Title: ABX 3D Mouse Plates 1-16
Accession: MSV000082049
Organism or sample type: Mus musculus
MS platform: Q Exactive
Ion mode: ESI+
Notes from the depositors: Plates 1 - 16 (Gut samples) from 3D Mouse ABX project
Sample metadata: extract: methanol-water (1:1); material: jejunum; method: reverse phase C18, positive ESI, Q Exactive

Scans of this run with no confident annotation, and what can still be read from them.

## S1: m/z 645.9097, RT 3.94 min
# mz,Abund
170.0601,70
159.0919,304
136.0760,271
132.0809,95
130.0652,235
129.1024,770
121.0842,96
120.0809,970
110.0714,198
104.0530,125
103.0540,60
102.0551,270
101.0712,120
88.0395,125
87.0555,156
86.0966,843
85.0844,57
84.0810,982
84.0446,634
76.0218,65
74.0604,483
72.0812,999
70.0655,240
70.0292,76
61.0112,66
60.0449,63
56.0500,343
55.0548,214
Small ions: 159.0919 C10H11N2+, 136.0760 C8H10NO+, 132.0809 C9H10N+, 130.0652 C9H8N+, 129.1024 C6H13N2O+, 120.0809 C8H10N+, 110.0714 C5H8N3+, 103.0540 C8H7+, 102.0551 C4H8NO2+, 101.0712 C4H9N2O+, 88.0395 C3H6NO2+, 87.0555 C3H7N2O+, 86.0966 C5H12N+, 84.0810 C5H10N+, 84.0446 C4H6NO+, 74.0604 C3H8NO+, 72.0812 C4H10N+, 70.0655 C4H8N+, 70.0292 C3H4NO+, 60.0449 C2H6NO+, 56.0500 C3H6N+, 55.0548 C4H7+. Commonly read as 159.0919 (tryptophan immonium), 136.0760 (tyrosine immonium), 130.0652 (indole methylene), though other structures fit. No formula scored well. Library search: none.

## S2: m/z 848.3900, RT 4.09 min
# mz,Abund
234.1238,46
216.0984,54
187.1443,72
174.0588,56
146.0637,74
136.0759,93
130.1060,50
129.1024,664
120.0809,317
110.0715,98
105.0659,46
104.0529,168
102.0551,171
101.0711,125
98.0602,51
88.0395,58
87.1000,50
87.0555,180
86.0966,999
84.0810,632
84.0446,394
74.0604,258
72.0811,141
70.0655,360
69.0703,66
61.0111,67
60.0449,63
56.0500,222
Small ions: 136.0759 C8H10NO+, 129.1024 C6H13N2O+, 120.0809 C8H10N+, 110.0715 C5H8N3+, 102.0551 C4H8NO2+, 101.0711 C4H9N2O+, 98.0602 C5H8NO+, 88.0395 C3H6NO2+, 87.0555 C3H7N2O+, 86.0966 C5H12N+, 84.0810 C5H10N+, 84.0446 C4H6NO+, 74.0604 C3H8NO+, 72.0811 C4H10N+, 70.0655 C4H8N+, 69.0703 C5H9+, 60.0449 C2H6NO+, 56.0500 C3H6N+. Commonly read as 120.0809 (phenylalanine immonium), 86.0966 (leucine or isoleucine immonium), 84.0810 (lysine or pipecolate immonium), though other structures fit. No formula scored well. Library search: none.

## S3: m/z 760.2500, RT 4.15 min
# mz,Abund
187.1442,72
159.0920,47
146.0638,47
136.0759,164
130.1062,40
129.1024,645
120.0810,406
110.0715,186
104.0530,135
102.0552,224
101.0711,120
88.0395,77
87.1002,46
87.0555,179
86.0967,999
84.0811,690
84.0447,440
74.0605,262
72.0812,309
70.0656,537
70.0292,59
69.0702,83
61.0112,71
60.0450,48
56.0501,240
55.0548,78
Small ions: 136.0759 C8H10NO+, 129.1024 C6H13N2O+, 120.0810 C8H10N+, 110.0715 C5H8N3+, 102.0552 C4H8NO2+, 101.0711 C4H9N2O+, 88.0395 C3H6NO2+, 87.0555 C3H7N2O+, 86.0967 C5H12N+, 84.0811 C5H10N+, 84.0447 C4H6NO+, 74.0605 C3H8NO+, 72.0812 C4H10N+, 70.0656 C4H8N+, 70.0292 C3H4NO+, 69.0702 C5H9+, 56.0501 C3H6N+, 55.0548 C4H7+. Commonly read as 136.0759 (tyrosine immonium), 120.0810 (phenylalanine immonium), 110.0715 (histidine immonium), though other structures fit. No formula scored well. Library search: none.

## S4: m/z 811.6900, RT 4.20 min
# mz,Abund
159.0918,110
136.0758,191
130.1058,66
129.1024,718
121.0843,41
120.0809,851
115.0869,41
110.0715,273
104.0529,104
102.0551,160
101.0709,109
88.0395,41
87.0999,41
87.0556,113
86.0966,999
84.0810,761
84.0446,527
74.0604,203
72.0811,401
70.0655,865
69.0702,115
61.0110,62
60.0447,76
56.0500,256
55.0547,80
Small ions: 159.0918 C10H11N2+, 136.0758 C8H10NO+, 129.1024 C6H13N2O+, 120.0809 C8H10N+, 110.0715 C5H8N3+, 102.0551 C4H8NO2+, 101.0709 C4H9N2O+, 87.0556 C3H7N2O+, 86.0966 C5H12N+, 84.0810 C5H10N+, 84.0446 C4H6NO+, 74.0604 C3H8NO+, 72.0811 C4H10N+, 70.0655 C4H8N+, 69.0702 C5H9+, 60.0447 C2H6NO+, 56.0500 C3H6N+, 55.0547 C4H7+. Commonly read as 136.0758 (tyrosine immonium), 120.0809 (phenylalanine immonium), 110.0715 (histidine immonium), though other structures fit. No formula scored well. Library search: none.

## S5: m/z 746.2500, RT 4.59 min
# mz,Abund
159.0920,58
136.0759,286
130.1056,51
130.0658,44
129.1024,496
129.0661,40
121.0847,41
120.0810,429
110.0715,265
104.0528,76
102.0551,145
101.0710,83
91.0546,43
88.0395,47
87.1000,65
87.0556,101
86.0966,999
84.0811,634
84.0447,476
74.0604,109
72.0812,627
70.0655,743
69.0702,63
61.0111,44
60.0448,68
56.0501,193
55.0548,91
Small ions: 159.0920 C10H11N2+, 136.0759 C8H10NO+, 129.1024 C6H13N2O+, 120.0810 C8H10N+, 110.0715 C5H8N3+, 102.0551 C4H8NO2+, 101.0710 C4H9N2O+, 87.0556 C3H7N2O+, 86.0966 C5H12N+, 84.0811 C5H10N+, 84.0447 C4H6NO+, 74.0604 C3H8NO+, 72.0812 C4H10N+, 70.0655 C4H8N+, 69.0702 C5H9+, 60.0448 C2H6NO+, 56.0501 C3H6N+, 55.0548 C4H7+. Commonly read as 136.0759 (tyrosine immonium), 120.0810 (phenylalanine immonium), 110.0715 (histidine immonium), though other structures fit. No formula scored well. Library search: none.

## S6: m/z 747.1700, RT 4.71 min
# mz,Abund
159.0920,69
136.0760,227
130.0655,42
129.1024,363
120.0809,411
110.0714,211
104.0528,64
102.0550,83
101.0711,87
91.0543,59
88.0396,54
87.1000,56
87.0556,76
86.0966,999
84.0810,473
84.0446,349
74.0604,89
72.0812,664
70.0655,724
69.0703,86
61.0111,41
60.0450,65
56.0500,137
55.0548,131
Small ions: 159.0920 C10H11N2+, 136.0760 C8H10NO+, 129.1024 C6H13N2O+, 120.0809 C8H10N+, 110.0714 C5H8N3+, 102.0550 C4H8NO2+, 101.0711 C4H9N2O+, 91.0543 C7H7+, 88.0396 C3H6NO2+, 87.0556 C3H7N2O+, 86.0966 C5H12N+, 84.0810 C5H10N+, 84.0446 C4H6NO+, 74.0604 C3H8NO+, 72.0812 C4H10N+, 70.0655 C4H8N+, 69.0703 C5H9+, 60.0450 C2H6NO+, 56.0500 C3H6N+, 55.0548 C4H7+. Commonly read as 136.0760 (tyrosine immonium), 120.0809 (phenylalanine immonium), 110.0714 (histidine immonium), though other structures fit. No formula scored well. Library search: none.

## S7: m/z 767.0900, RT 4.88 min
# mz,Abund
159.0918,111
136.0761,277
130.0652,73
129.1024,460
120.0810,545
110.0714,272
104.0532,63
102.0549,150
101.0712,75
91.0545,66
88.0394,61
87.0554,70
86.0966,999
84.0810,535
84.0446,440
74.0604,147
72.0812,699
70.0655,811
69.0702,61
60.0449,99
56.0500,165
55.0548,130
Small ions: 159.0918 C10H11N2+, 136.0761 C8H10NO+, 130.0652 C9H8N+, 129.1024 C6H13N2O+, 120.0810 C8H10N+, 110.0714 C5H8N3+, 102.0549 C4H8NO2+, 101.0712 C4H9N2O+, 91.0545 C7H7+, 88.0394 C3H6NO2+, 87.0554 C3H7N2O+, 86.0966 C5H12N+, 84.0810 C5H10N+, 84.0446 C4H6NO+, 74.0604 C3H8NO+, 72.0812 C4H10N+, 70.0655 C4H8N+, 69.0702 C5H9+, 60.0449 C2H6NO+, 56.0500 C3H6N+, 55.0548 C4H7+. Commonly read as 136.0761 (tyrosine immonium), 120.0810 (phenylalanine immonium), 110.0714 (histidine immonium), though other structures fit. No formula scored well. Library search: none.

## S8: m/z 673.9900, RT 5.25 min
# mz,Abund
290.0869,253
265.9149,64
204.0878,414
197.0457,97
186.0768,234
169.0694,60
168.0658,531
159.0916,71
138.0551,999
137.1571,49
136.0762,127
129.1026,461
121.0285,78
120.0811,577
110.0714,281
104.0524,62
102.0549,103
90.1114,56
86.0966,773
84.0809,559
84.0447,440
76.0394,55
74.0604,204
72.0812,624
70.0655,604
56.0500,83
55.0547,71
Small ions: 168.0658 C8H10NO3+, 159.0916 C10H11N2+, 138.0551 C7H8NO2+, 136.0762 C8H10NO+, 129.1026 C6H13N2O+, 120.0811 C8H10N+, 110.0714 C5H8N3+, 102.0549 C4H8NO2+, 86.0966 C5H12N+, 84.0809 C5H10N+, 84.0447 C4H6NO+, 76.0394 C2H6NO2+, 74.0604 C3H8NO+, 72.0812 C4H10N+, 70.0655 C4H8N+, 56.0500 C3H6N+, 55.0547 C4H7+. Commonly read as 120.0811 (phenylalanine immonium), 110.0714 (histidine immonium), 86.0966 (leucine or isoleucine immonium), though other structures fit. No formula scored well. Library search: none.
